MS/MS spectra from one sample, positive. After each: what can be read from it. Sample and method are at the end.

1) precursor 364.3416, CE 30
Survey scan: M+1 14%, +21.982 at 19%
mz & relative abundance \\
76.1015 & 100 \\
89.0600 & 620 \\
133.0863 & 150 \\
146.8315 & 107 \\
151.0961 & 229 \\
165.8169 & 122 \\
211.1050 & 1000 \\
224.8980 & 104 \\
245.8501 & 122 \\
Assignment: Ion formula probably C20H46NO4+. This spectrum alone may not be enough to confirm it. Much of the strong signal is not assigned to this ion. Retention 374 s.

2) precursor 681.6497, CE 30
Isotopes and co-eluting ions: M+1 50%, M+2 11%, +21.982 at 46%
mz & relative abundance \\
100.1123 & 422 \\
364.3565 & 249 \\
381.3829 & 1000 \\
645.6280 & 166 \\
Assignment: Ion formula C42H85N2O4+; adduct and structure open. Retention 375 s.

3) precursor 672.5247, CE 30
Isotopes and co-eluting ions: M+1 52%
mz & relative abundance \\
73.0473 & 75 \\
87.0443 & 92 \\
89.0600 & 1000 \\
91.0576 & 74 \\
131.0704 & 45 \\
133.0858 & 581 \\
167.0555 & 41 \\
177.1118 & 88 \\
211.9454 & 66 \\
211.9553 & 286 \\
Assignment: Tentatively CCCCCCCCCCCCCCOCCOCCOCCOCCOCCOCCOCCOCCOCCOCCO or a related isomer (C34H70O11, [M+NH4]+). Estimated probability 0.52. Retention 374 s.
Fragment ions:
- 87.0443 = C4H7O2+
- 89.0600 = C4H9O2+
- 131.0704 = C6H11O3+
- 133.0858 = C6H13O3+
- 167.0555 = C5H11O6+
- 177.1118 = C8H17O4+
Ranked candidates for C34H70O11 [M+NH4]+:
- CCCCCCCCCCCCCCOCCOCCOCCOCCOCCOCCOCCOCCOCCOCCO: 38%
- something else: 62%

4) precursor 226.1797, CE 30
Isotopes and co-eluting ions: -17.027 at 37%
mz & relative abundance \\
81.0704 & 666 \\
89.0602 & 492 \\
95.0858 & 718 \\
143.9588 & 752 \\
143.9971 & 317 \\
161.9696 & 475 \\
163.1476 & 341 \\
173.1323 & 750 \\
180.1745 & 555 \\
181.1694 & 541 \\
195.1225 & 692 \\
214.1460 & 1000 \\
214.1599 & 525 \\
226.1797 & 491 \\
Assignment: Ion formula probably C13H24NO2+. Much of the strong signal is not assigned to this ion. Retention 374 s.

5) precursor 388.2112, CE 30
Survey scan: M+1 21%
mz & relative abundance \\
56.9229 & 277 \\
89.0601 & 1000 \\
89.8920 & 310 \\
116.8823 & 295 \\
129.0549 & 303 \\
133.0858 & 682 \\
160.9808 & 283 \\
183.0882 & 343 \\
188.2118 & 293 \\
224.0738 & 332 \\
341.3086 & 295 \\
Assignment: Ion formula probably C22H30NO5+. Retention 373 s.

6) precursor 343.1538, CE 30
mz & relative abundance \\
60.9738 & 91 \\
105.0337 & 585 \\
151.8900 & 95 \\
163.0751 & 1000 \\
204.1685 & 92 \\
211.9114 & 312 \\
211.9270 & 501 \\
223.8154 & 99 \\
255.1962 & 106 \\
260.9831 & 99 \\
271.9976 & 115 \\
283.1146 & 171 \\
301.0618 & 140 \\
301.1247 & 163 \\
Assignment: Likely Di(propylene glycol) dibenzoate, CC(COCC(C)OC(=O)c1ccccc1)OC(=O)c1ccccc1 or a close isomer (C20H22O5, [M+H]+). Estimated probability 0.74. The spectrum may be mixed. Retention 374 s.
Fragment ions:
- 105.0337 = C7H5O+
- 163.0751 = C10H11O2+ (loss of C10H12O3)
Ranked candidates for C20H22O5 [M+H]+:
- Di(propylene glycol) dibenzoate, CC(COCC(C)OC(=O)c1ccccc1)OC(=O)c1ccccc1: 43%
- 2-(2-benzoyloxypropoxy)propyl benzoate, CC(COC(=O)c1ccccc1)OCC(C)OC(=O)c1ccccc1: 18%
- 3-(3-benzoyloxypropoxy)propyl benzoate, O=C(OCCCOCCCOC(=O)c1ccccc1)c1ccccc1: 6%
- 3-(2-benzoyloxypropoxy)propyl benzoate, CC(COCCCOC(=O)c1ccccc1)OC(=O)c1ccccc1: 3%
- something else: 30%

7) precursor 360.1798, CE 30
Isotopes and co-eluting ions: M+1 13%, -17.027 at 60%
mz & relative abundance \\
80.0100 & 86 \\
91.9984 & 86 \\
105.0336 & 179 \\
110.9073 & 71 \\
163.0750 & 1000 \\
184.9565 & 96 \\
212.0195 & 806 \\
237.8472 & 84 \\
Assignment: Ion formula probably C20H26NO5+. Estimated probability 0.67. Retention 373 s.
Fragment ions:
- 91.9984 = CH2NO4+
- 105.0336 = C7H5O+
- 163.0750 = C10H11O2+ (loss of C10H15NO3)
Ranked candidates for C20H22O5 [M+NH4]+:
- Di(propylene glycol) dibenzoate, CC(COCC(C)OC(=O)c1ccccc1)OC(=O)c1ccccc1: 22%
- something else: 78%

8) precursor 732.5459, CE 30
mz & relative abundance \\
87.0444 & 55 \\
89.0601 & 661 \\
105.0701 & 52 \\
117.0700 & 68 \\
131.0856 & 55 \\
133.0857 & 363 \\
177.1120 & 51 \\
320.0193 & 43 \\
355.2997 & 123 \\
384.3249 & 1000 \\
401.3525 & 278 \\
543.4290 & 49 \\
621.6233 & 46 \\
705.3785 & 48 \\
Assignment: Tentatively PPG (12), CC(O)COC(C)COC(C)COC(C)COC(C)COC(C)COC(C)COC(C)COC(C)COC(C)COC(C)COC(C)CO or a related isomer (C36H74O13, [M+NH4]+). This spectrum alone may not be enough to confirm it. Estimated probability 0.51. The spectrum may be mixed. Retention 373 s.
Fragment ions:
- 87.0444 = C4H7O2+
- 89.0601 = C4H9O2+
- 105.0701 = C8H9+
- 117.0700 = C9H9+
- 131.0856 = C10H11+
- 133.0857 = C6H13O3+
- 177.1120 = C8H17O4+
- 355.2997 = C25H39O+
Ranked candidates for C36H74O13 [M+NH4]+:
- PPG (12), CC(O)COC(C)COC(C)COC(C)COC(C)COC(C)COC(C)COC(C)COC(C)COC(C)COC(C)COC(C)CO: 33%
- something else: 67%

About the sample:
MS platform: Thermo Q Exactive HF-X Orbitrap
Sample: run type: pooled QC; method: reversed phase C30, polarity switching; material: Blood (plasma); sample source: Plasma VLDL Fraction; chromatography: Reversed phase; Thermo Accucore C30 (150 x 2.1 mm, 2.6 µm); sec fraction: QC Pool
Project: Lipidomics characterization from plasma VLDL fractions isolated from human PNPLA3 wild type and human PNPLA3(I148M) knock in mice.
